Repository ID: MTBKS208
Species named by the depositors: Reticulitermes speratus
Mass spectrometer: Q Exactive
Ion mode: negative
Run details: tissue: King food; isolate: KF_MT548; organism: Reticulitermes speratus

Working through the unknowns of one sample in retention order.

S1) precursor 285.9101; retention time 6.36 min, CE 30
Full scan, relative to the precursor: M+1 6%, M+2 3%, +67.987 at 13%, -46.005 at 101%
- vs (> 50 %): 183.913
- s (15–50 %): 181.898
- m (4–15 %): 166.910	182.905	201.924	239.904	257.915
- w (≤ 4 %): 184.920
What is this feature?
Reads as inorganic or metal-containing ion.

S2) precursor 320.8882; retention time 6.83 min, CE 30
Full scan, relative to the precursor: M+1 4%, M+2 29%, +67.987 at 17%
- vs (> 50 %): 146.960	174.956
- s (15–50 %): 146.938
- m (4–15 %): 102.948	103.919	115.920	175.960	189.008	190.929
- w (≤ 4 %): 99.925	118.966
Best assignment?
Reads as inorganic or metal-containing ion.

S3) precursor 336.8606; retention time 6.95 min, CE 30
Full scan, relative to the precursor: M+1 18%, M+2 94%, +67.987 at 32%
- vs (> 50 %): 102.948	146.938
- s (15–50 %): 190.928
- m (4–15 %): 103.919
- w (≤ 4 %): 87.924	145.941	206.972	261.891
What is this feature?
Reads as inorganic or metal-containing ion.

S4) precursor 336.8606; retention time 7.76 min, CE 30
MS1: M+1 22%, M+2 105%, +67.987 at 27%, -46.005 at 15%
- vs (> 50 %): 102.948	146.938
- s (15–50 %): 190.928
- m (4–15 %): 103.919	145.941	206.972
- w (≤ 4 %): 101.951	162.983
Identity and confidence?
Reads as inorganic or metal-containing ion.

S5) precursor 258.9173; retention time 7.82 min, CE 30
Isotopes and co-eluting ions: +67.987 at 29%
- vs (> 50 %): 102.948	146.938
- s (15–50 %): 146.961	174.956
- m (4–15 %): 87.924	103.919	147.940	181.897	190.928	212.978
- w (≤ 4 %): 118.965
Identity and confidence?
Reads as inorganic or metal-containing ion.

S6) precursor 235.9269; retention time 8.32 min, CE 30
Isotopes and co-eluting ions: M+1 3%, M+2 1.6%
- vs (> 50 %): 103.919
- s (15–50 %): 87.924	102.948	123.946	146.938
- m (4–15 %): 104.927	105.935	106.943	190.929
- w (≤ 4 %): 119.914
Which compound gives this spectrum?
Reads as inorganic or metal-containing ion.

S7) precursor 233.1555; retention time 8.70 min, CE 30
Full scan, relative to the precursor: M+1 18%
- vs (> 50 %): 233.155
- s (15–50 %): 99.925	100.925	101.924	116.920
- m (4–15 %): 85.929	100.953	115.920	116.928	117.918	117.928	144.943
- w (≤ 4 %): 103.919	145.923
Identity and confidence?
Reads as inorganic or metal-containing ion.

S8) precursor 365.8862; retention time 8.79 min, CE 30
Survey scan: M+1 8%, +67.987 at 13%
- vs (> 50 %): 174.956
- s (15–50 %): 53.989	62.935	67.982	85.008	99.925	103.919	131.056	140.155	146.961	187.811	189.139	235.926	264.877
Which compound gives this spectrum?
Reads as inorganic or metal-containing ion.

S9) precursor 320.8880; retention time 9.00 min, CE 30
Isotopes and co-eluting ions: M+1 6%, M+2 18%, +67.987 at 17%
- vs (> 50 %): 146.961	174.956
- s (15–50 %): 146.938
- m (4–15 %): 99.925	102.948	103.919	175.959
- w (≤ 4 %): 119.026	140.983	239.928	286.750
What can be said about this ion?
Reads as inorganic or metal-containing ion.

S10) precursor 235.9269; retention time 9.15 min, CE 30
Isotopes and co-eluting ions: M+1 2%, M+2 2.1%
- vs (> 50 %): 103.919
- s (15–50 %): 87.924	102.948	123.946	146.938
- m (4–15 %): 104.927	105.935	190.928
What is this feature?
Reads as inorganic or metal-containing ion.

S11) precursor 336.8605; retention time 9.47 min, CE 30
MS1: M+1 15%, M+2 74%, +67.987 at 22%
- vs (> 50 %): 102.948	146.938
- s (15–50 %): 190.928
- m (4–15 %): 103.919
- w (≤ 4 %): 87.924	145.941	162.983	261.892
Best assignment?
Reads as inorganic or metal-containing ion.

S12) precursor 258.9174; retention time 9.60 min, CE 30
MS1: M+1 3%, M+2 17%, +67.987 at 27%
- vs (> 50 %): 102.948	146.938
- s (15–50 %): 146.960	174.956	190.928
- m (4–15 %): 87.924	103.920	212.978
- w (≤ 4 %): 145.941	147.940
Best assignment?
Reads as inorganic or metal-containing ion.

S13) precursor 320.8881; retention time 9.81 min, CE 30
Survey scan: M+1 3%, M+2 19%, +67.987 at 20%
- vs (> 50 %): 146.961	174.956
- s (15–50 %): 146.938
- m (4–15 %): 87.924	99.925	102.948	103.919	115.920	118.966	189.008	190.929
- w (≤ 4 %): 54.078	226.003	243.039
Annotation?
Reads as inorganic or metal-containing ion.

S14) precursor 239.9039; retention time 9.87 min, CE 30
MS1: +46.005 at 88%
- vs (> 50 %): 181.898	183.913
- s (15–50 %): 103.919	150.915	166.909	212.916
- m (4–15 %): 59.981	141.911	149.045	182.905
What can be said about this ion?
Reads as inorganic or metal-containing ion.

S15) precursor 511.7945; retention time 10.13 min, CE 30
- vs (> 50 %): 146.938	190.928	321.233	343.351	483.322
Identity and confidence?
Reads as inorganic or metal-containing ion. A better scan would help confirm this.

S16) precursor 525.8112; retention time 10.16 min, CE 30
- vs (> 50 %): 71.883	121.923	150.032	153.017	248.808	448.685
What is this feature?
Reads as inorganic or metal-containing ion.

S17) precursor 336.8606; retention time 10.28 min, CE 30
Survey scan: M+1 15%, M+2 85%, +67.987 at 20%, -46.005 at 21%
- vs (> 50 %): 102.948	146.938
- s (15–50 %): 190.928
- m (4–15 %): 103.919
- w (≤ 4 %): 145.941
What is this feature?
Reads as inorganic or metal-containing ion.

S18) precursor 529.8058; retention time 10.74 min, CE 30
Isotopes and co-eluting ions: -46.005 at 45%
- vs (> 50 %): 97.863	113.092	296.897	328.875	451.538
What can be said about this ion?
Reads as inorganic or metal-containing ion.

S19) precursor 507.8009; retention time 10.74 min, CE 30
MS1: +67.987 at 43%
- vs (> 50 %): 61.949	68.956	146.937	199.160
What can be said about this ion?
Reads as inorganic or metal-containing ion.

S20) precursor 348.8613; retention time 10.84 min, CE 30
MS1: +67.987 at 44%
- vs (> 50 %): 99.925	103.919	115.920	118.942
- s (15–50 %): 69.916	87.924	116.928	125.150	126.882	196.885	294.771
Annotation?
Reads as inorganic or metal-containing ion.

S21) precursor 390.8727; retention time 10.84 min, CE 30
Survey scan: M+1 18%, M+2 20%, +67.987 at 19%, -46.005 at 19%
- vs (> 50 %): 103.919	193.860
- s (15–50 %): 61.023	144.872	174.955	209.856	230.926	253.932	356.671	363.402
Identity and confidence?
Reads as inorganic or metal-containing ion.

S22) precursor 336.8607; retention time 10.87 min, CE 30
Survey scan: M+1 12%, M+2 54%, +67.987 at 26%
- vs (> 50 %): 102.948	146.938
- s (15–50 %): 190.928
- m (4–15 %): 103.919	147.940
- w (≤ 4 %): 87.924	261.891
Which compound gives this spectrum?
Reads as inorganic or metal-containing ion.

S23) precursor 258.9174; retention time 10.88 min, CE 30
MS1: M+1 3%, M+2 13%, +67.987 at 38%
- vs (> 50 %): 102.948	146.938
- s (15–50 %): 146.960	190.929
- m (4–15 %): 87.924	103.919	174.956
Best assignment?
Reads as inorganic or metal-containing ion.

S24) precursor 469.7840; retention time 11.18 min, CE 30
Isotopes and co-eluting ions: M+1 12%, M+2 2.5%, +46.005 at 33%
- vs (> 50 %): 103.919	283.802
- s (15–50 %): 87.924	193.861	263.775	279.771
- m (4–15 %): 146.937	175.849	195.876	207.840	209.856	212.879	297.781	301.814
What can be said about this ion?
Reads as inorganic or metal-containing ion.

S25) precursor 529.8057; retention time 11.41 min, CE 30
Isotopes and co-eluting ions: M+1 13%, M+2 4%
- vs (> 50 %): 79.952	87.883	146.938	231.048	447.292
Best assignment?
Reads as inorganic or metal-containing ion.

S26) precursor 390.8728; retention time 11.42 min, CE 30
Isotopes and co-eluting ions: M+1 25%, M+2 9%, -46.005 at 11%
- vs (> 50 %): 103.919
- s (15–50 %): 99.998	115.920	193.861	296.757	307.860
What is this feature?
Reads as inorganic or metal-containing ion.

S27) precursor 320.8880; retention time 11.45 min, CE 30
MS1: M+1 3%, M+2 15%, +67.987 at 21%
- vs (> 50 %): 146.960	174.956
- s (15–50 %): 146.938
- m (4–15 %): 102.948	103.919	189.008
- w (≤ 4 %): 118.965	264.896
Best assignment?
Reads as inorganic or metal-containing ion.

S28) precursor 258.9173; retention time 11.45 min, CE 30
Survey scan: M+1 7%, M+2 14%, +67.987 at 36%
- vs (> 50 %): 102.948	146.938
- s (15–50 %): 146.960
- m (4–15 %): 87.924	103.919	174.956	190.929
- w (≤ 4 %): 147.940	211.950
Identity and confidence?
Reads as inorganic or metal-containing ion.

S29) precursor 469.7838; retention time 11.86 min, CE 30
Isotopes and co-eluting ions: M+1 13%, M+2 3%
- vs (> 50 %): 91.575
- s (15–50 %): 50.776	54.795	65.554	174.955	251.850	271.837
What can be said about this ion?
Reads as inorganic or metal-containing ion. A better scan would help confirm this.
